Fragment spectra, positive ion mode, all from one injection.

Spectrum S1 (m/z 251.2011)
strong (>30%): 98.9850 251.2012 [C16H27O2+ (precursor)] 69.0708 [C5H9+] 111.0447 [C6H7O2+] 81.0707 [C6H9+] 233.1907 [C16H25O+] 125.0605 [C7H9O2+] 95.0863 [C7H11+] 107.0863 [C8H11+] 67.0552 [C5H7+] 215.0822 187.0871 135.1174 [C10H15+] 233.0927
medium (5-30%): 83.0863 [C6H11+] 93.0706 [C7H9+] 173.0713 109.1022 [C8H13+] 123.1175 [C9H15+] 121.1019 [C9H13+] 135.0809 [C9H11O+] 224.0917
ID: Ion formula C16H27O2+; adduct and structure open. (p = 1.00). tR 21.6 min.

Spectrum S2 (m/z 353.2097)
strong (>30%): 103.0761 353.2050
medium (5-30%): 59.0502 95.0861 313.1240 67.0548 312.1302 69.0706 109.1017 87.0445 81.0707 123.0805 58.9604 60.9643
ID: Formula candidates: C16H34O6P+ (60% of fragment height); C21H30NaO3+ (60% of fragment height). Low-mass fragments fit 109.1017 C8H13+, 103.0761 C5H11O2+, 95.0861 C7H11+, 87.0445 C4H7O2+, 81.0707 C6H9+, 69.0706 C5H9+, 67.0548 C5H7+. tR 21.5 min.

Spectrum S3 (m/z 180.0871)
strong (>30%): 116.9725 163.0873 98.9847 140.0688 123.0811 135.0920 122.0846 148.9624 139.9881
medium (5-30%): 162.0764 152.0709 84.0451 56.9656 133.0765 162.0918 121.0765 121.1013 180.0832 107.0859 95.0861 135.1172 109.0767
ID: Ion C6H14NO5+, likely [M+H]+ of C6H13NO5; structure open. Some main peaks are unassigned, so the spectrum may be mixed. tR 21.6 min.

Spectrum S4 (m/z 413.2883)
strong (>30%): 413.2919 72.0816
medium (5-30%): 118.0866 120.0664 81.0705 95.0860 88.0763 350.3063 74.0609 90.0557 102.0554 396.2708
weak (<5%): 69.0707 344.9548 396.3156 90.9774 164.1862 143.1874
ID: Low-mass fragments fit 120.0664 C4H10NO3+, 118.0866 C5H12NO2+, 102.0554 C4H8NO2+, 95.0860 C7H11+, 90.0557 C3H8NO2+, 88.0763 C4H10NO+, 81.0705 C6H9+, 74.0609 C3H8NO+, 72.0816 C4H10N+, 69.0707 C5H9+. tR 21.6 min.

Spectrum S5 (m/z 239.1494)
strong (>30%): 89.0604 [C4H9O2+] 133.0864 [C6H13O3+]
medium (5-30%): 198.1861 161.0712 109.1017 [C8H13+] 95.0861 [C7H11+]
weak (<5%): 81.0704 [C6H9+] 86.0607 221.0950 83.0860 [C6H11+] 222.0768 67.0549 [C5H7+] 126.0555 69.0707 [C5H9+]
ID: Tentatively pentaethylene glycol, OCCOCCOCCOCCOCCO or a related isomer (C10H22O6, [M+H]+). (p = 0.58). tR 21.6 min.
Structure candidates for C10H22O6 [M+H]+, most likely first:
  pentaethylene glycol, OCCOCCOCCOCCOCCO: 0.43
  something else: 0.57

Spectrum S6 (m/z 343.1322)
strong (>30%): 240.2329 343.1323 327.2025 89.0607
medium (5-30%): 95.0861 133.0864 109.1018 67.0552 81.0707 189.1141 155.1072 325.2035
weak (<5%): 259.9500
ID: Low-mass fragments fit 155.1072 C9H15O2+, 133.0864 C6H13O3+, 109.1018 C8H13+, 95.0861 C7H11+, 81.0707 C6H9+. Often a marker: 133.0864 (polyethylene glycol unit); isomers are possible. tR 21.6 min.

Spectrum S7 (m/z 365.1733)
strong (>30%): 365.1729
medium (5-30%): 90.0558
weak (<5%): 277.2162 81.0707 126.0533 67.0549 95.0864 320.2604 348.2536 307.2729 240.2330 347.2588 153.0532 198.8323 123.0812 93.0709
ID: Low-mass fragments fit 123.0812 C8H11O+, 95.0864 C7H11+, 90.0558 C3H8NO2+, 81.0707 C6H9+, 67.0549 C5H7+. tR 21.6 min.

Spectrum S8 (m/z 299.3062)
strong (>30%): 268.2644 [C17H34NO+] 299.3068 [C18H39N2O+ (precursor)]
medium (5-30%): 269.2676 282.2802 [C18H36NO+] 72.0816 [C4H10N+] 71.0864 [C5H11+] 57.0709 [C4H9+] 283.1757 85.1019 [C6H13+] 89.0605
weak (<5%): 95.0863 [C7H11+]
ID: Tentatively N-[3-(methylamino)propyl]tetradecanamide, CCCCCCCCCCCCCC(=O)NCCCNC or a related isomer (C18H38N2O, [M+H]+). (p = 0.63). tR 21.7 min.
Structure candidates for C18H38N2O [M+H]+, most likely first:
  N-[3-(methylamino)propyl]tetradecanamide, CCCCCCCCCCCCCC(=O)NCCCNC: 0.63
  something else: 0.37

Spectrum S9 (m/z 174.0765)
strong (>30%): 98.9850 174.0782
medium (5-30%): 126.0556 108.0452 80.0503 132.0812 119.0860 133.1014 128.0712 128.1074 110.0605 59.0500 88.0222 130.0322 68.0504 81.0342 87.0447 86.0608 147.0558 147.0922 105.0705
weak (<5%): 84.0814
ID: Ion formula probably C7H12NO4+. tR 21.6 min.

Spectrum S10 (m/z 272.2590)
strong (>30%): 272.2594 [C16H34NO2+ (precursor)] 58.0661 [C3H8N+]
medium (5-30%): 104.0713 [C4H10NO2+] 90.9774 72.0815 [C4H10N+] 73.0292 [C3H5O2+] 118.0864 [C5H12NO2+] 67.0550 [C5H7+] 95.0861 [C7H11+] 109.1019 [C8H13+] 255.1751 57.0709 [C4H9+] 135.1177 [C10H15+] 71.0862 [C5H11+] 81.0704 [C6H9+] 131.0863 147.0805 135.0812 137.0961 [C9H13O+]
weak (<5%): 121.1011 [C9H13+] 107.0862 [C8H11+] 143.0859
ID: Ion C16H34NO2+, likely [M+H]+ of C16H33NO2; structure open. (p = 0.85). tR 21.6 min.
Structure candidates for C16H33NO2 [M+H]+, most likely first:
  2-(Dodecyldimethylammonio)acetate, CCCCCCCCCCCC[N+](C)(C)CC(=O)[O-]: 0.26
  something else: 0.74

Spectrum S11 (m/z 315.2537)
strong (>30%): 116.0713 227.2011 [C14H27O2+] 73.0293 [C3H5O2+] 279.2325 [C18H31O2+] 134.0812
medium (5-30%): 81.0708 [C6H9+] 95.0862 [C7H11+] 298.2389 67.0551 [C5H7+] 88.0764 71.0861 [C5H11+] 280.2363 85.1021 [C6H13+] 109.1017 [C8H13+] 275.1108 57.0709 [C4H9+] 69.0709 [C5H9+] 99.0813 [C6H11O+] 83.0862 [C6H11+] 70.0658 261.2211 74.0607
ID: Ion formula probably C18H35O4+. (p = 0.56). tR 21.5 min.

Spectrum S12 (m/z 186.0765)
strong (>30%): 88.0223 144.0661 [C6H10NO3+] 126.0556 [C6H8NO2+] 186.0774 [C8H12NO4+ (precursor)]
medium (5-30%): 83.0864 [C6H11+] 122.0607 [C7H8NO+] 109.0768 169.0979 168.0662 [C8H10NO3+] 80.0503 [C5H6N+] 81.0343 [C5H5O+] 150.0557 [C8H8NO2+] 98.0609 [C5H8NO+] 138.0559 [C7H8NO2+] 69.0344 [C4H5O+] 150.0748 96.0450 [C5H6NO+] 84.0450 [C4H6NO+] 151.0869 85.0291 [C4H5O2+] 146.0816 95.0610
ID: Ion formula C8H12NO4+; adduct and structure open. (p = 1.00). tR 21.5 min.
Structure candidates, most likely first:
  N-Acetyl-D-Mannosamine, CC(=O)NC(C=O)C(O)C(O)C(O)CO as [M+H-2H2O]+: 0.22
  2-Acetamidoglucal, CC(=O)NC1=COC(CO)C(O)C1O as [M+H-H2O]+: 0.06
  CC(=O)NC1C2OCC(O2)C(O)C1O as [M+H-H2O]+: 0.04
  something else: 0.68

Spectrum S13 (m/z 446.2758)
strong (>30%): 295.2277 [C18H31O3+] 277.2171 [C18H29O2+]
medium (5-30%): 296.2315 93.0706 [C7H9+] 95.0864 [C7H11+] 67.0552 [C5H7+] 81.0708 [C6H9+] 137.0966 [C9H13O+] 121.1018 [C9H13+] 79.0552 [C6H7+] 278.2219 81.0343 [C5H5O+] 109.1019 [C8H13+] 107.0860 [C8H11+] 69.0706 [C5H9+] 95.0498 [C6H7O+] 151.1118 [C10H15O+] 71.0863 [C5H11+] 55.0550 [C4H7+] 133.1017 [C10H13+]
weak (<5%): 119.0859 [C9H11+] 147.1172 [C11H15+]
ID: Ion C22H40NO8+, likely [M+NH4]+ of C22H36O8; structure open. (p = 0.82). tR 21.6 min.

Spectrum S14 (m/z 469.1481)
strong (>30%): 469.1476 [C20H30KO10+ (precursor)] 343.1322 [C18H24KO4+]
medium (5-30%): 105.0706 [C8H9+] 89.0602 [C4H9O2+] 283.1754 80.9485 103.8869 140.0212 317.0590 119.8818
ID: Ion C20H30KO10+, likely [M+K]+ of C20H30O10; structure open. Another ion of the same compound would help confirm this. (p = 0.86). tR 21.5 min.

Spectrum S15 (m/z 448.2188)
strong (>30%): 69.0344 [C4H5O+]
medium (5-30%): 155.0708 [C8H11O3+] 431.1927 [C20H31O10+] 345.1562 [C16H25O8+] 87.0448 [C4H7O2+] 241.1081 [C12H17O5+]
weak (<5%): 259.1180
ID: Tentatively CC1CC(=O)OC(C)CC(=O)OC(C)CC(=O)OC(C)CC(=O)OC(C)CC(=O)O1 (C20H30O10, [M+NH4]+). (p = 0.52). tR 21.5 min.
Structure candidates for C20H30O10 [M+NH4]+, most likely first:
  CC1CC(=O)OC(C)CC(=O)OC(C)CC(=O)OC(C)CC(=O)OC(C)CC(=O)O1: 0.52
  something else: 0.48

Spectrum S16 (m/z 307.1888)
strong (>30%): 307.1899 [C16H28NaO4+ (precursor)]
medium (5-30%): 220.1783 71.0863 [C5H11+]
weak (<5%): 81.0708 [C6H9+] 289.2173 67.0550 [C5H7+] 107.0863 [C8H11+] 149.0237 289.1812 95.0862 [C7H11+] 123.0807 [C8H11O+] 149.1329 [C11H17+] 206.2020 219.1750 [C15H23O+] 177.9921 290.1836 109.1023 [C8H13+] 227.9604 55.0553 [C4H7+] 119.0860 [C9H11+] 93.0703 [C7H9+] 133.1028 [C10H13+]
ID: Ion formula probably C16H28NaO4+. Another ion of the same compound would help confirm this. (p = 0.86). tR 21.7 min.

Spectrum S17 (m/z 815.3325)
strong (>30%): 815.3336 [C36H56NaO19+ (precursor)] 281.1007 [C12H18NaO6+]
medium (5-30%): 367.1376 [C16H24NaO8+] 195.0636 [C8H12NaO4+] 453.1734 299.1108 [C12H20NaO7+] 385.1501 [C16H26NaO9+] 368.1422 539.2156 [C26H35O12+] 213.0751 [C8H14NaO5+]
weak (<5%): 282.1051 454.1805 471.1890 [C22H31O11+] 184.0752 196.0676
ID: [M+Na]+ of C36H56O19, probably CC(O)CC(=O)OC(C)CC(=O)OC(C)CC(=O)OC(C)CC(=O)OC(C)CC(=O)OC(C)CC(=O)OC(C)CC(=O)OC(C)CC(=O)OC(C)CC(=O)O. (p = 0.78). tR 21.6 min.
Structure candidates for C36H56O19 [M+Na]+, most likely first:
  CC(O)CC(=O)OC(C)CC(=O)OC(C)CC(=O)OC(C)CC(=O)OC(C)CC(=O)OC(C)CC(=O)OC(C)CC(=O)OC(C)CC(=O)OC(C)CC(=O)O: 0.78
  something else: 0.22

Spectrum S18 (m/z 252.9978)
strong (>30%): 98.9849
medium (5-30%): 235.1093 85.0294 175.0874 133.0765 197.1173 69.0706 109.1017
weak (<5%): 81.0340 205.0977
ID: Low-mass fragments fit 85.0294 C4H5O2+. tR 21.6 min.

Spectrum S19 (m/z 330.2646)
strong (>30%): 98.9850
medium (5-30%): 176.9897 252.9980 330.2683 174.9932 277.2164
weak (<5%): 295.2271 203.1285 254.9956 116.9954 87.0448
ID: Ion C18H36NO4+, likely [M+NH4]+ of C18H32O4; structure open. Some main peaks are unassigned, so the spectrum may be mixed. tR 21.6 min.

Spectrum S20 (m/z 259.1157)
strong (>30%): 259.1158 [C16H19OS+ (precursor)] 242.1132 [C16H18S+•]
medium (5-30%): 136.0347 [C8H8S+•] 125.0425 [C7H9S+] 243.1164 153.0374 [C8H9OS+] 91.0550 [C7H7+]
weak (<5%): 105.0706 [C8H9+] 227.0898 [C15H15S+] 92.0628 151.0997 126.0459 135.0267 [C8H7S+] 137.0412
ID: Ion C16H19OS+, likely [M+H]+ of C16H18OS; structure open. (p = 0.87). tR 21.6 min.
Structure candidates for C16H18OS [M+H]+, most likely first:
  4-(3,4-dimethylphenyl)sulfinyl-1,2-dimethylbenzene, Cc1ccc(S(=O)c2ccc(C)c(C)c2)cc1C: 0.13
  1-(2,4-dimethylphenyl)sulfinyl-2,4-dimethylbenzene, Cc1ccc(S(=O)c2ccc(C)cc2C)c(C)c1: 0.12
  2-(2,6-dimethylphenyl)sulfinyl-1,3-dimethylbenzene, Cc1cccc(C)c1S(=O)c1c(C)cccc1C: 0.09
  2-(2,5-dimethylphenyl)sulfinyl-1,4-dimethylbenzene, Cc1ccc(C)c(S(=O)c2cc(C)ccc2C)c1: 0.05
  1-(2,3-dimethylphenyl)sulfinyl-2,3-dimethylbenzene, Cc1cccc(S(=O)c2cccc(C)c2C)c1C: 0.03
  something else: 0.58

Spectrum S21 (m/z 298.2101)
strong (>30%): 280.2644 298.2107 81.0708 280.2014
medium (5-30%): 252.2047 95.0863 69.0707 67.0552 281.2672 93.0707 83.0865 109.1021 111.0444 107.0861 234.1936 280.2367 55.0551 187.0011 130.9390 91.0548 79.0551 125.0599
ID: Ion formula C17H29O4+; adduct and structure open. The selected precursor is its M+1 isotope peak. tR 21.6 min.

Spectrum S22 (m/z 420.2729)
strong (>30%): 420.2751 [C22H39NNaO5+ (precursor)] 402.2625 [C22H37NNaO4+]
medium (5-30%): 311.1264 403.2653 142.0482 [C4H9NNaO3+] 90.9773 80.9485
weak (<5%): 142.9387 393.9299 220.9064 216.9227 269.0771 282.8096 155.9258 246.9862 97.9687 50.9387 121.9529 136.1265 73.0201
ID: Ion formula probably C22H39NNaO5+. A better scan would help confirm this. (p = 0.69). tR 21.5 min.
Structure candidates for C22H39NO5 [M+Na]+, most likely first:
  Prostaglandin E1 Ethanolamide, CCCCCC(O)C=CC1C(O)CC(=O)C1CCCCCCC(=O)NCCO: 0.07
  Prostaglandin F2-alpha Ethanolamide, CCCCCC(O)C=CC1C(O)CC(O)C1CC=CCCCC(=O)NCCO: 0.04
  something else: 0.89

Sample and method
Organism or sample type: Cyrtopodium glutiniferum
Instrument: Q Exactive Plus
Preparation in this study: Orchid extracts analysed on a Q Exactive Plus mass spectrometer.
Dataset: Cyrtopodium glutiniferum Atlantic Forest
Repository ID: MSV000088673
